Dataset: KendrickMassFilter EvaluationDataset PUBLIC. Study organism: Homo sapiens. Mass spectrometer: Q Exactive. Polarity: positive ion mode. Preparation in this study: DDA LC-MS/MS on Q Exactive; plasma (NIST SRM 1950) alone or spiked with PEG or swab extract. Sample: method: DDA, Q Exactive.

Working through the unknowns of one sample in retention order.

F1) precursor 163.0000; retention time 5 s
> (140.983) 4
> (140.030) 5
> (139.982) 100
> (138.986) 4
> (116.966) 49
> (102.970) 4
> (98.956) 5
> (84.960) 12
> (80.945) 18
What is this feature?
Likely inorganic or metal-containing ion. Confidence 0.80.

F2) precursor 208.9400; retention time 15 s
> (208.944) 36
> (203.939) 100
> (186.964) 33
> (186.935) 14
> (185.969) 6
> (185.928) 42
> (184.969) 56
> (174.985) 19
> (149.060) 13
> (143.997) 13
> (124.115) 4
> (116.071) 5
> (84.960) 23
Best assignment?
Likely inorganic or metal-containing ion. Confidence 0.80.

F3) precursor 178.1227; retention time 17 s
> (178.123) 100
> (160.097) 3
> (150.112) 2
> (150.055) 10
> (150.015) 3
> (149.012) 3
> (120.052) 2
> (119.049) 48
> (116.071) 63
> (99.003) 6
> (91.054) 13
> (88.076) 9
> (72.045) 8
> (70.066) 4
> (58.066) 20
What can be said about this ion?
Likely formula C11H16NO ([M]+, ion C11H16NO+). Confidence 0.71.
Annotated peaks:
- 178.123 precursor
- 119.049 C8H7O+ (loss of C3H9N)
- 91.054 C7H7+ (loss of C4H9NO)
- 88.076 C4H10NO+ (loss of C7H6)
- 72.045 C3H6NO+
- 70.066 C4H8N+
- 58.066 C3H8N+
Structure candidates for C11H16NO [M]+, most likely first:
- (2-formylphenyl)methyl-trimethylazanium, C[N+](C)(C)Cc1ccccc1C=O 35%
- trimethyl(phenacyl)azanium, C[N+](C)(C)CC(=O)c1ccccc1 8%
- not listed 57%

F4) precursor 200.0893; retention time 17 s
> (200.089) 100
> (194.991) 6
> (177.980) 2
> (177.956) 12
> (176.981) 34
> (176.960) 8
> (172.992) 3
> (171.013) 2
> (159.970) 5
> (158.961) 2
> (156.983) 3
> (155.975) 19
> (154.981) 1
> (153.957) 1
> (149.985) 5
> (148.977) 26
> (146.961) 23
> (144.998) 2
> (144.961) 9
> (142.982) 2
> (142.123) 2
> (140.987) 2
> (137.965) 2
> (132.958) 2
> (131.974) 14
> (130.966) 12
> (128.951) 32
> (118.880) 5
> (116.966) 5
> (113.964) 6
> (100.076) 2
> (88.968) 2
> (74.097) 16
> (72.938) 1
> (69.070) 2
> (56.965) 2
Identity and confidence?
Composition C7H15NNaO4+; not identified further. This ion alone may not settle the call. Much of the strong signal is not assigned to this ion.

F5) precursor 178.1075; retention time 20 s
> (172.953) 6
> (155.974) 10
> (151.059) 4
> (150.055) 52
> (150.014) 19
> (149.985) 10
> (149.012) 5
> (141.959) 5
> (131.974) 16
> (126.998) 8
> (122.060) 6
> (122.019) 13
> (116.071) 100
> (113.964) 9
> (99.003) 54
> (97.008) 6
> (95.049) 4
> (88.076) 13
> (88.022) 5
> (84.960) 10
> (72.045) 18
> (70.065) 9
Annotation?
Likely formula C7H15NO4 ([M+H]+, ion C7H16NO4+). Much of the strong signal is not assigned to this ion.

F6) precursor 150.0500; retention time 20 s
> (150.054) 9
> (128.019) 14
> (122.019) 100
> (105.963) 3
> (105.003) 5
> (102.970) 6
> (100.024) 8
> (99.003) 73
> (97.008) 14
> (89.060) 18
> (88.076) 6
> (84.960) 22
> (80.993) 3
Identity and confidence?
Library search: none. No confident formula. Losses from the precursor: C2H4 to 122.019.

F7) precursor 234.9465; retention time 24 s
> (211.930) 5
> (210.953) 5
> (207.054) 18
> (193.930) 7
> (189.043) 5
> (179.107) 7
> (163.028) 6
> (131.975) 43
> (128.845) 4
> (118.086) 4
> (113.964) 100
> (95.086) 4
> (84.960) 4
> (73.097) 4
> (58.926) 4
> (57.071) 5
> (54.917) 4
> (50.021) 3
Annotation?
Likely inorganic or metal-containing ion. Confidence 0.80.

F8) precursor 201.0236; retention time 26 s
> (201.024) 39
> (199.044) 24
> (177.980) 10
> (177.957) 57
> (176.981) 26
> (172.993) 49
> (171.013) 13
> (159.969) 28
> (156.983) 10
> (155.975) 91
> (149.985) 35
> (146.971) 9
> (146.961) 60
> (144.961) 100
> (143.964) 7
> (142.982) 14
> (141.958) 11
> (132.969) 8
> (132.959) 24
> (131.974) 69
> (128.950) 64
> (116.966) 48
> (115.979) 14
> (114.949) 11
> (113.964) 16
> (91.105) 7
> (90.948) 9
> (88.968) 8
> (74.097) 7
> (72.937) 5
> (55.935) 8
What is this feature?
Likely inorganic or metal-containing ion. Confidence 0.80.
